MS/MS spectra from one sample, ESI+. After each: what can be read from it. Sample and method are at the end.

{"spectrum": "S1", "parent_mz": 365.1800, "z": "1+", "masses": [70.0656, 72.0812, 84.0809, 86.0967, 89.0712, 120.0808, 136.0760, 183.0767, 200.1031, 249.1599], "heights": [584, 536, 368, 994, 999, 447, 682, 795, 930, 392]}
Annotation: [M+Na]+ of C15H26N4O5; a weak lead is Asn-Pro-Ile, CCC(C)C(NC(=O)C1CCCN1C(=O)C(N)CC(N)=O)C(=O)O or something close to it. This ion alone may not settle the call. (p = 0.51). It comes off at 1.4 min.
Fragment ions: 249.1599: C14H21N2O2+; 200.1031: C8H14N3O3+; 183.0767: C8H11N2O3+; 136.0760: C8H10NO+; 120.0808: C8H10N+; 89.0712: C3H9N2O+; 86.0967: C5H12N+; 84.0809: C5H10N+; 72.0812: C4H10N+; 70.0656: C4H8N+

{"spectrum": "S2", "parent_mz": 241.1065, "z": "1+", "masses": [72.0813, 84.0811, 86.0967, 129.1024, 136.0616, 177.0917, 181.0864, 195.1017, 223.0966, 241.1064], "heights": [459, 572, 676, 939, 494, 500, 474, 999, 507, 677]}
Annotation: Neutral losses: H2O to 223.0966, CH2O2 to 195.1017, C2H4O2 to 181.0864, CH2O2 + H2O to 177.0917. Fragments with one fitting formula: 86.0967 C5H12N+, 84.0811 C5H10N+, 72.0813 C4H10N+. Possible markers: 86.0967 (leucine or isoleucine immonium), 84.0811 (lysine or pipecolate immonium). It comes off at 1.4 min.

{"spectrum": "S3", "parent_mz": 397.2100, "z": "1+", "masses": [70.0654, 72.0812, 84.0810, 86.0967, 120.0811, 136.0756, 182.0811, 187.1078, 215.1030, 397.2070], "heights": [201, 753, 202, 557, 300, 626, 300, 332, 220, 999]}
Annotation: Fragments with one fitting formula: 120.0811 C8H10N+, 86.0967 C5H12N+, 84.0810 C5H10N+, 72.0812 C4H10N+, 70.0654 C4H8N+. Possible markers: 120.0811 (phenylalanine immonium), 86.0967 (leucine or isoleucine immonium), 84.0810 (lysine or pipecolate immonium). It comes off at 1.4 min.

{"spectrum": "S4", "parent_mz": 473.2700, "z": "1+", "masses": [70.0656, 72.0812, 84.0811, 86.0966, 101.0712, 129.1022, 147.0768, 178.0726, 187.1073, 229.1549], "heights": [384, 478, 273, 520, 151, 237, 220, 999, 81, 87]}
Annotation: Tentative composition C20H37N6O7+. (p = 0.66). It comes off at 1.4 min.
Fragment ions: 229.1549: C11H21N2O3+; 187.1073: C8H15N2O3+; 178.0726: C7H8N5O+; 147.0768: C5H11N2O3+; 129.1022: C6H13N2O+; 101.0712: C4H9N2O+; 86.0966: C5H12N+; 84.0811: C5H10N+; 72.0812: C4H10N+; 70.0656: C4H8N+

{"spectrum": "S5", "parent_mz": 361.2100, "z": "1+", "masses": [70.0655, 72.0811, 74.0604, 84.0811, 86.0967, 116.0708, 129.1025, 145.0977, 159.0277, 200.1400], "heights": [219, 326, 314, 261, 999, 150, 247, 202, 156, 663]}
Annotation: Tentative composition C15H29N4O6+. This ion alone may not settle the call. (p = 0.76). It comes off at 1.4 min.
Fragment ions: 200.1400: C9H18N3O2+; 159.0277: C4H5N3O4+•; 145.0977: C6H13N2O2+; 129.1025: C6H13N2O+; 116.0708: C5H10NO2+; 86.0967: C5H12N+; 84.0811: C5H10N+; 74.0604: C3H8NO+; 72.0811: C4H10N+; 70.0655: C4H8N+

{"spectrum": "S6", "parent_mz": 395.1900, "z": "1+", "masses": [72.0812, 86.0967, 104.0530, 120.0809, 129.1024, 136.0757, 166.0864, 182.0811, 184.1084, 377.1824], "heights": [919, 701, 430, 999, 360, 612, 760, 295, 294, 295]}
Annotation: Tentative composition C18H27N4O6+. This scan alone may not settle the call. (p = 0.53). It comes off at 1.4 min.
Fragment ions: 377.1824: C18H25N4O5+ (H2O lost); 184.1084: C8H14N3O2+; 182.0811: C9H12NO3+; 166.0864: C9H12NO2+; 136.0757: C8H10NO+; 129.1024: C6H13N2O+; 120.0809: C8H10N+; 86.0967: C5H12N+; 72.0812: C4H10N+
Ranked candidates for C18H26N4O6 [M+H]+: Val-Asn-Tyr, CC(C)C(N)C(=O)NC(CC(N)=O)C(=O)NC(Cc1ccc(O)cc1)C(=O)O, p=0.14; none of these, p=0.86

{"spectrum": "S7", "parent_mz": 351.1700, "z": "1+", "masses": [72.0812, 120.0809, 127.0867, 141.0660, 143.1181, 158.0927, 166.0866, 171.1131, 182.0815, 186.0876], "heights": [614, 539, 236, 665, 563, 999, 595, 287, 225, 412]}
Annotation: Ranked ion formulas (unconfirmed): C13H27N4O5S+ (100% of fragment height). Fragments with one fitting formula: 143.1181 C7H15N2O+, 141.0660 C6H9N2O2+, 120.0809 C8H10N+, 72.0812 C4H10N+. Possible markers: 120.0809 (phenylalanine immonium). It comes off at 1.4 min.

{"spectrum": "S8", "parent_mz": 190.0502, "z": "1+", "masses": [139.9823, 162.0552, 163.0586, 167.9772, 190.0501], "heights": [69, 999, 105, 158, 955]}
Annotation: Likely Kynurenic acid, O=C(O)c1cc(=O)c2ccccc2[nH]1 (C10H7NO3, [M+H]+). Class: Quinolines and derivatives. (p = 0.76). It comes off at 1.4 min.
Fragment ions: 190.0501: C10H8NO3+ (precursor); 162.0552: C9H8NO2+ (CO lost)
Ranked candidates for C10H7NO3 [M+H]+: Kynurenic acid, O=C(O)c1cc(=O)c2ccccc2[nH]1, p=0.76; none of these, p=0.24

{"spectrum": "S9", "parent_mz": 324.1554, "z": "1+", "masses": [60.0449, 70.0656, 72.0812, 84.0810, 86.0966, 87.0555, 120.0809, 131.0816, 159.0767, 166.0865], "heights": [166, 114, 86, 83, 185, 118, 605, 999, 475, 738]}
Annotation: [M+H]+ of C15H21N3O5; probably Ala-Ser-Phe, CC(N)C(=O)NC(CO)C(=O)NC(Cc1ccccc1)C(=O)O or a near isomer. Class: Polypeptides. (p = 0.75). It comes off at 1.4 min.
Fragment ions: 166.0865: C9H12NO2+; 159.0767: C6H11N2O3+; 131.0816: C5H11N2O2+; 120.0809: C8H10N+; 87.0555: C3H7N2O+; 86.0966: C5H12N+; 84.0810: C5H10N+; 72.0812: C4H10N+; 70.0656: C4H8N+; 60.0449: C2H6NO+
Ranked candidates for C15H21N3O5 [M+H]+: Ala-Ser-Phe, CC(N)C(=O)NC(CO)C(=O)NC(Cc1ccccc1)C(=O)O, p=0.75; none of these, p=0.25

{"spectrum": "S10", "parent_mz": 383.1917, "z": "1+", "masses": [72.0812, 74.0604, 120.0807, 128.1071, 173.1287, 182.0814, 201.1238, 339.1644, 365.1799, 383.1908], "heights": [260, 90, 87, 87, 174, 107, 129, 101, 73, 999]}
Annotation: Ranked ion formulas (unconfirmed): C17H27N4O6+ (90% of fragment height). If right, neutral C17H26N4O6, [M+H]+. Assuming C17H27N4O6+: main product ions: 201.1238 C9H17N2O3+, 182.0814 C9H12NO3+, 173.1287 C8H17N2O2+, 128.1071 C7H14NO+, 120.0807 C8H10N+, 74.0604 C3H8NO+, 72.0812 C4H10N+. Neutral losses: H2O to 365.1799. It comes off at 1.4 min.

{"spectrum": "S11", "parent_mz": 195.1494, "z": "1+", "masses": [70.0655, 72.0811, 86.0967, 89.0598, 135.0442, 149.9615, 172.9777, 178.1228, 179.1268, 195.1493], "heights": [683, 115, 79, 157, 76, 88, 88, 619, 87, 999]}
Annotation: Composition C11H19N2O+; not identified further. This scan alone may not settle the call. (p = 0.93). It comes off at 1.4 min.
Fragment ions: 195.1493: C11H19N2O+ (precursor); 178.1228: C11H16NO+ (NH3 lost); 86.0967: C5H12N+; 72.0811: C4H10N+; 70.0655: C4H8N+

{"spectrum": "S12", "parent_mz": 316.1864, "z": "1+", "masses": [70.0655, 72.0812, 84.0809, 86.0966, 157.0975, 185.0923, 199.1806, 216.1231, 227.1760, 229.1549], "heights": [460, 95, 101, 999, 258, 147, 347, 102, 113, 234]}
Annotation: [M+H]+ of C14H25N3O5; a weak lead is Ser-Leu-Pro, CC(C)CC(NC(=O)C(N)CO)C(=O)N1CCCC1C(=O)O or something close to it. Class: Carboxylic acids and derivatives. (p = 0.52). It comes off at 1.4 min.
Fragment ions: 229.1549: C11H21N2O3+ (C3H5NO2 lost); 227.1760: C12H23N2O2+ (C2H3NO3 lost); 216.1231: C10H18NO4+; 199.1806: C11H23N2O+; 185.0923: C8H13N2O3+; 157.0975: C7H13N2O2+; 86.0966: C5H12N+; 84.0809: C5H10N+; 72.0812: C4H10N+; 70.0655: C4H8N+
Ranked candidates for C14H25N3O5 [M+H]+: Ser-Ile-Pro, CCC(C)C(NC(=O)C(N)CO)C(=O)N1CCCC1C(=O)O, p=0.17; Ser-Leu-Pro, CC(C)CC(NC(=O)C(N)CO)C(=O)N1CCCC1C(=O)O, p=0.05; Ile-Ser-Pro, CCC(C)C(N)C(=O)NC(CO)C(=O)N1CCCC1C(=O)O, p=0.05; none of these, p=0.73

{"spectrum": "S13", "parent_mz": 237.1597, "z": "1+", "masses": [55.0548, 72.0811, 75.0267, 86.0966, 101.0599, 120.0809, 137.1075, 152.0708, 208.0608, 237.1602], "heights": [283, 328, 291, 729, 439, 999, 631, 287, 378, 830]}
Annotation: Tentative composition C13H21N2O2+. (p = 0.69). It comes off at 1.5 min.
Fragment ions: 237.1602: C13H21N2O2+ (precursor); 152.0708: C8H10NO2+ (C5H11N lost); 137.1075: C8H13N2+; 120.0809: C8H10N+; 101.0599: C5H9O2+; 86.0966: C5H12N+; 72.0811: C4H10N+; 55.0548: C4H7+

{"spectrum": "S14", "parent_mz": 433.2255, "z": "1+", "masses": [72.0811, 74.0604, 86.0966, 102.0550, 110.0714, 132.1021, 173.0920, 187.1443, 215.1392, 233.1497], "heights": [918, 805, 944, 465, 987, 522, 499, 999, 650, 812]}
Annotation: Fragments with one fitting formula: 173.0920 C7H13N2O3+, 102.0550 C4H8NO2+, 86.0966 C5H12N+, 74.0604 C3H8NO+, 72.0811 C4H10N+. Possible markers: 86.0966 (leucine or isoleucine immonium). It comes off at 1.5 min.

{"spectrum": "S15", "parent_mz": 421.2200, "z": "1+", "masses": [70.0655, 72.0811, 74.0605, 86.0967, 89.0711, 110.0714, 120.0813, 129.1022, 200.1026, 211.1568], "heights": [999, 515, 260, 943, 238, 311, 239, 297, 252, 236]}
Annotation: Ranked ion formulas (unconfirmed): C19H29N6O5+ (97% of fragment height). Fragments with one fitting formula: 120.0813 C8H10N+, 89.0711 C3H9N2O+, 86.0967 C5H12N+, 74.0605 C3H8NO+, 72.0811 C4H10N+, 70.0655 C4H8N+. Possible markers: 120.0813 (phenylalanine immonium), 86.0967 (leucine or isoleucine immonium), 70.0655 (proline immonium). It comes off at 1.5 min.

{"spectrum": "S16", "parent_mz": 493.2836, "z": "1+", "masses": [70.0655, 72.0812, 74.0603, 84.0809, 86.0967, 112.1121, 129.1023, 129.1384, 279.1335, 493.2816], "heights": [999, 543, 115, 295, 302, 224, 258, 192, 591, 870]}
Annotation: [M+H]+ of C28H36N4O4; a weak lead is O=C1C2c3cc(ccc3OC2c2ccc(O)cc2)C2CC(O)=NCCCN1CCCCNCCCN2 or something close to it. This scan alone may not settle the call. (p = 0.50). It comes off at 1.5 min.
Fragment ions: 493.2816: C28H37N4O4+ (precursor); 279.1335: C14H19N2O4+; 129.1384: C7H17N2+; 129.1023: C6H13N2O+; 112.1121: C7H14N+; 86.0967: C5H12N+; 84.0809: C5H10N+; 74.0603: C3H8NO+; 72.0812: C4H10N+; 70.0655: C4H8N+
Ranked candidates for C28H36N4O4 [M+H]+: O=C1C2c3cc(ccc3OC2c2ccc(O)cc2)C2CC(O)=NCCCN1CCCCNCCCN2, p=0.30; O=C1CC2NCCCNCCCCN(CCCN1)C(=O)C=Cc1ccc(O)c(c1)Oc1ccc2cc1, p=0.07; O=C1CC2NCCCNCCCCN(CCCN1)C(=O)C1c3c(cccc32)OC1c1ccc(O)cc1, p=0.04; none of these, p=0.59

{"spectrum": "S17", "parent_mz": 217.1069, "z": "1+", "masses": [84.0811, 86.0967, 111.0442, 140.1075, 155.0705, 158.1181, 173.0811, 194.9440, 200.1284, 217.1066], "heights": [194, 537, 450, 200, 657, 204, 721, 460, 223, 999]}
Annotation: Fragments with one fitting formula: 140.1075 C8H14NO+, 86.0967 C5H12N+, 84.0811 C5H10N+. Possible markers: 86.0967 (leucine or isoleucine immonium), 84.0811 (lysine or pipecolate immonium). It comes off at 1.5 min.

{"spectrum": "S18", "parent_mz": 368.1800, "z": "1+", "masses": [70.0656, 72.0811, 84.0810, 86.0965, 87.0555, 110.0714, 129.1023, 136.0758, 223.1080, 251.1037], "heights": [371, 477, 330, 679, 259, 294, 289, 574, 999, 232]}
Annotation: Likely formula C17H25N3O6 ([M+H]+, ion C17H26N3O6+). (p = 0.76). It comes off at 1.5 min.
Fragment ions: 251.1037: C12H15N2O4+; 223.1080: C11H15N2O3+; 136.0758: C8H10NO+; 129.1023: C6H13N2O+; 110.0714: C5H8N3+; 87.0555: C3H7N2O+; 86.0965: C5H12N+; 84.0810: C5H10N+; 72.0811: C4H10N+; 70.0656: C4H8N+

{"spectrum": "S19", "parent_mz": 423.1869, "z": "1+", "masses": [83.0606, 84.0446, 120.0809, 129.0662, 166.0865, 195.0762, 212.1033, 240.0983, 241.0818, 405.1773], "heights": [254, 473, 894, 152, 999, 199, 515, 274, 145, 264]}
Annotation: Likely formula C19H26N4O7 ([M+H]+, ion C19H27N4O7+). (p = 1.00). It comes off at 1.5 min.
Fragment ions: 405.1773: C19H25N4O6+ (H2O lost); 241.0818: C10H13N2O5+; 240.0983: C10H14N3O4+; 212.1033: C9H14N3O3+; 195.0762: C9H11N2O3+; 166.0865: C9H12NO2+; 129.0662: C5H9N2O2+; 120.0809: C8H10N+; 84.0446: C4H6NO+; 83.0606: C4H7N2+
Ranked candidates for C19H26N4O7 [M+H]+: Gln-Glu-Phe, NC(=O)CCC(N)C(=O)NC(CCC(=O)O)C(=O)NC(Cc1ccccc1)C(=O)O, p=0.27; Glu-Gln-Phe, NC(=O)CCC(NC(=O)C(N)CCC(=O)O)C(=O)NC(Cc1ccccc1)C(=O)O, p=0.10; none of these, p=0.63

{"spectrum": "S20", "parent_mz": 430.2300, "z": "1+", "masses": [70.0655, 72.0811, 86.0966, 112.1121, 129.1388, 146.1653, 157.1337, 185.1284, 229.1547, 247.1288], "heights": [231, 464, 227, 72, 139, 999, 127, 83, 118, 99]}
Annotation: Ranked ion formulas (unconfirmed): C18H32N5O7+ (93% of fragment height). Fragments with one fitting formula: 146.1653 C7H20N3+, 129.1388 C7H17N2+, 112.1121 C7H14N+, 86.0966 C5H12N+, 72.0811 C4H10N+, 70.0655 C4H8N+. Possible markers: 86.0966 (leucine or isoleucine immonium), 70.0655 (proline immonium). It comes off at 1.5 min.

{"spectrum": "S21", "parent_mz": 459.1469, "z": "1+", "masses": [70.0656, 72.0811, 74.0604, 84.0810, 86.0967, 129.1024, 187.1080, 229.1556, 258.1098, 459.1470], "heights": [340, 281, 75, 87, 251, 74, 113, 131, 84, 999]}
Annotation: Ranked ion formulas (unconfirmed): C15H27N2O14+ (97% of fragment height). Fragments with one fitting formula: 86.0967 C5H12N+, 84.0810 C5H10N+, 74.0604 C3H8NO+, 72.0811 C4H10N+, 70.0656 C4H8N+. Possible markers: 86.0967 (leucine or isoleucine immonium), 84.0810 (lysine or pipecolate immonium), 70.0656 (proline immonium). It comes off at 1.5 min.

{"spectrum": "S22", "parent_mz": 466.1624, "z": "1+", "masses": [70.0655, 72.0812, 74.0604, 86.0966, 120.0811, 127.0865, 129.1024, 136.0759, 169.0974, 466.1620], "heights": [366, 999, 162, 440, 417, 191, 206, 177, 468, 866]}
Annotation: Fragments with one fitting formula: 136.0759 C8H10NO+, 120.0811 C8H10N+, 86.0966 C5H12N+, 74.0604 C3H8NO+, 72.0812 C4H10N+, 70.0655 C4H8N+. Possible markers: 136.0759 (tyrosine immonium), 120.0811 (phenylalanine immonium), 86.0966 (leucine or isoleucine immonium). It comes off at 1.5 min.

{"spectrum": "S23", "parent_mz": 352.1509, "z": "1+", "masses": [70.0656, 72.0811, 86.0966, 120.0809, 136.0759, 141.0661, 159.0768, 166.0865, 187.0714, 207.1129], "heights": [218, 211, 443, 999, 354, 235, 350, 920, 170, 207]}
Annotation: [M+H]+ of C16H21N3O6; probably Glu-Gly-Phe, NC(CCC(=O)O)C(=O)NCC(=O)NC(Cc1ccccc1)C(=O)O or a near isomer. Class: Polypeptides. (p = 0.73). It comes off at 1.5 min.
Fragment ions: 207.1129: C11H15N2O2+; 187.0714: C7H11N2O4+; 166.0865: C9H12NO2+; 159.0768: C6H11N2O3+; 141.0661: C6H9N2O2+; 136.0759: C8H10NO+; 120.0809: C8H10N+; 86.0966: C5H12N+; 72.0811: C4H10N+; 70.0656: C4H8N+
Ranked candidates for C16H21N3O6 [M+H]+: Glu-Gly-Phe, NC(CCC(=O)O)C(=O)NCC(=O)NC(Cc1ccccc1)C(=O)O, p=0.73; none of these, p=0.27

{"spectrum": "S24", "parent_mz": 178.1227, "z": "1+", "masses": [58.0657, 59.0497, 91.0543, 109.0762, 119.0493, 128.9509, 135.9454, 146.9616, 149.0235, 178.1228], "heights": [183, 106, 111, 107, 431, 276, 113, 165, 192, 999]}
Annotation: [M]+ of C11H16NO; best candidate, uncertain: trimethyl(phenacyl)azanium, C[N+](C)(C)CC(=O)c1ccccc1. It comes off at 1.5 min.

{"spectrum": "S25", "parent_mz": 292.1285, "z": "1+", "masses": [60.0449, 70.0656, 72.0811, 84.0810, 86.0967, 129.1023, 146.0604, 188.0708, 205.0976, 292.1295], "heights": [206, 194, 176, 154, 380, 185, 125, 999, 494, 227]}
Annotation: [M+H]+ of C14H17N3O4; probably NC(CO)C(=O)NC(Cc1c[nH]c2ccccc12)C(=O)O or a near isomer. Class: Carboxylic acids and derivatives. (p = 0.72). It comes off at 1.5 min.
Fragment ions: 292.1295: C14H18N3O4+ (precursor); 205.0976: C11H13N2O2+ (C3H5NO2 lost); 188.0708: C11H10NO2+; 146.0604: C9H8NO+; 129.1023: C6H13N2O+; 86.0967: C5H12N+; 84.0810: C5H10N+; 72.0811: C4H10N+; 70.0656: C4H8N+; 60.0449: C2H6NO+
Ranked candidates for C14H17N3O4 [M+H]+: NC(CO)C(=O)NC(Cc1c[nH]c2ccccc12)C(=O)O, p=0.72; none of these, p=0.28

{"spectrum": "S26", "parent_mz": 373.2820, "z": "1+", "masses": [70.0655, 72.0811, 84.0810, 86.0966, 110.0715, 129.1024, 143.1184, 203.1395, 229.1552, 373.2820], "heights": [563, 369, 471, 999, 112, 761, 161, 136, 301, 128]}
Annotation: [M+H]+ of C18H36N4O4; a weak lead is Lys-Ile-Leu, CCC(C)C(NC(=O)C(N)CCCCN)C(=O)NC(CC(C)C)C(=O)O or something close to it. Class: Polypeptides. (p = 0.52). It comes off at 1.6 min.
Fragment ions: 373.2820: C18H37N4O4+ (precursor); 229.1552: C11H21N2O3+; 203.1395: C9H19N2O3+; 143.1184: C7H15N2O+; 129.1024: C6H13N2O+; 110.0715: C5H8N3+; 86.0966: C5H12N+; 84.0810: C5H10N+; 72.0811: C4H10N+; 70.0655: C4H8N+

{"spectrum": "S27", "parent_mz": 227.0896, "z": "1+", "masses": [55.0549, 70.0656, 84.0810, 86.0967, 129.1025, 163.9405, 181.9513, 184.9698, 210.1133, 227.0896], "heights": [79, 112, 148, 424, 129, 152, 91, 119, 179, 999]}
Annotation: Fragments with one fitting formula: 84.0810 C5H10N+, 70.0656 C4H8N+, 55.0549 C4H7+. Possible markers: 84.0810 (lysine or pipecolate immonium), 70.0656 (proline immonium). It comes off at 1.6 min.

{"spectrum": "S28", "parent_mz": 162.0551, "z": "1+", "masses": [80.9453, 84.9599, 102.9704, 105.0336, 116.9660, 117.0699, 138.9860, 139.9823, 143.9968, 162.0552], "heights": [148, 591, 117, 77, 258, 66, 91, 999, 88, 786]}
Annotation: Composition C9H8NO2+; not identified further. Possibly formed in the source. Much of the strong signal is not assigned to this ion. It comes off at 1.6 min.

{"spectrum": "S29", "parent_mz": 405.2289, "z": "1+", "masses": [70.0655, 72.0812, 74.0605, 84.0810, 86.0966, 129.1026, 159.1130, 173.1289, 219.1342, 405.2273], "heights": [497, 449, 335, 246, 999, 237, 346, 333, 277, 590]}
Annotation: Tentative composition C24H29N4O2+. This scan alone may not settle the call. (p = 0.60). It comes off at 1.6 min.
Fragment ions: 405.2273: C24H29N4O2+ (precursor); 173.1289: C8H17N2O2+; 159.1130: C7H15N2O2+; 129.1026: C6H13N2O+; 86.0966: C5H12N+; 84.0810: C5H10N+; 74.0605: C3H8NO+; 72.0812: C4H10N+; 70.0655: C4H8N+
Ranked candidates for C24H28N4O2 [M+H]+: CCCN1CC=C2C(C#N)(C#N)C(N)=C(C)C(c3ccc(C(=O)OC)cc3)C2(C)C1, p=0.31; none of these, p=0.69

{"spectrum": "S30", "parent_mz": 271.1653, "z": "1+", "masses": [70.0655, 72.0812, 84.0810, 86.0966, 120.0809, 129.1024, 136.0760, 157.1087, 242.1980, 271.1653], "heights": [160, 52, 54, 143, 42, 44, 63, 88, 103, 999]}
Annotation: Tentative composition C13H23N2O4+. This ion alone may not settle the call. (p = 0.63). It comes off at 1.6 min.
Fragment ions: 271.1653: C13H23N2O4+ (precursor); 136.0760: C8H10NO+; 129.1024: C6H13N2O+; 120.0809: C8H10N+; 86.0966: C5H12N+; 84.0810: C5H10N+; 72.0812: C4H10N+; 70.0655: C4H8N+

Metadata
Organism or sample type: Rattus norvegicus
Acquired on: Q Exactive
Material: feces
Title: ONR RatStudy
